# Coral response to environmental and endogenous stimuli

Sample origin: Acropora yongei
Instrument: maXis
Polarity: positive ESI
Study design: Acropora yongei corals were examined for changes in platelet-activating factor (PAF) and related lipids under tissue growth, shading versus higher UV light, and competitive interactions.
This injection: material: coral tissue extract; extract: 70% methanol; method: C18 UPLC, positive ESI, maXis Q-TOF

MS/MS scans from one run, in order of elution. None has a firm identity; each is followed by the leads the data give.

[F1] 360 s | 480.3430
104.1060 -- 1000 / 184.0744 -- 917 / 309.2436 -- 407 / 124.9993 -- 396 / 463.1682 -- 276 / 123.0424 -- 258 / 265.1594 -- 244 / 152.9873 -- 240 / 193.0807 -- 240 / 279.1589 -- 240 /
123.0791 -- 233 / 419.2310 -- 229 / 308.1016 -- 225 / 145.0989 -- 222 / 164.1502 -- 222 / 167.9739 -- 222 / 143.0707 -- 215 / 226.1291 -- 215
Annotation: Best ion formula, uncertain: C24H51NO6P+. This scan alone may not settle the call.

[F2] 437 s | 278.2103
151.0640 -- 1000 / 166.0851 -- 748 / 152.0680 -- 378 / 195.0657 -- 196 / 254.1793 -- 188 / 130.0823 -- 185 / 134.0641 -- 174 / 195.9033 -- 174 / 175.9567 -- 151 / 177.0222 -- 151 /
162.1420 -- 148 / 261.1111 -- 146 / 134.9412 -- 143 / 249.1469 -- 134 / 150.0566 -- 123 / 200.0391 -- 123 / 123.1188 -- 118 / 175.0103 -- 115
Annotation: Tentatively 2-Ethylhexyl 4-(dimethylamino)benzoate, CCCCC(CC)COC(=O)c1ccc(N(C)C)cc1 or a related isomer (C17H27NO2, [M+H]+). Some main peaks are unassigned, so the spectrum may be mixed.

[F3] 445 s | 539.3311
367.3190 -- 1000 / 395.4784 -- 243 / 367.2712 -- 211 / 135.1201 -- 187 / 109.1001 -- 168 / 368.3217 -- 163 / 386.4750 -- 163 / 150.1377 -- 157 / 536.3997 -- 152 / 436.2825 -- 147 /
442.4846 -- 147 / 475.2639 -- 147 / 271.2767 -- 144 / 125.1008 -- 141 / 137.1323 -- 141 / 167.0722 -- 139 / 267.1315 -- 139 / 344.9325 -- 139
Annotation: Best ion formula, uncertain: C26H52O9P+. This scan alone may not settle the call.

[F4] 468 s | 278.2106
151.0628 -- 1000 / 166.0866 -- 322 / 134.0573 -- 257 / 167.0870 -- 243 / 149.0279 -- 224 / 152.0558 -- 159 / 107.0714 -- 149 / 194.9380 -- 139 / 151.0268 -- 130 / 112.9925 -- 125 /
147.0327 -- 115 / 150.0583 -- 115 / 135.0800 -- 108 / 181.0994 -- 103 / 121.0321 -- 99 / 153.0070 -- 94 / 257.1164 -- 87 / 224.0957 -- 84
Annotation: Tentatively 2-Ethylhexyl 4-(dimethylamino)benzoate, CCCCC(CC)COC(=O)c1ccc(N(C)C)cc1 or a related isomer (C17H27NO2, [M+H]+).

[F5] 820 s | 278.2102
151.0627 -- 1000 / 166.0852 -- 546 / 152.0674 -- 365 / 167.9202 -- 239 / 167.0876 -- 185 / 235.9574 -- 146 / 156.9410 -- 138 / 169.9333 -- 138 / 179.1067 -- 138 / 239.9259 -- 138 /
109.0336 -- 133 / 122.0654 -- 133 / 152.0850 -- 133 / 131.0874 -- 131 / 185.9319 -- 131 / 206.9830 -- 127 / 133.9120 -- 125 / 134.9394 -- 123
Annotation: Tentatively 2-Ethylhexyl 4-(dimethylamino)benzoate, CCCCC(CC)COC(=O)c1ccc(N(C)C)cc1 or a related isomer (C17H27NO2, [M+H]+). Some main peaks are unassigned, so the spectrum may be mixed.
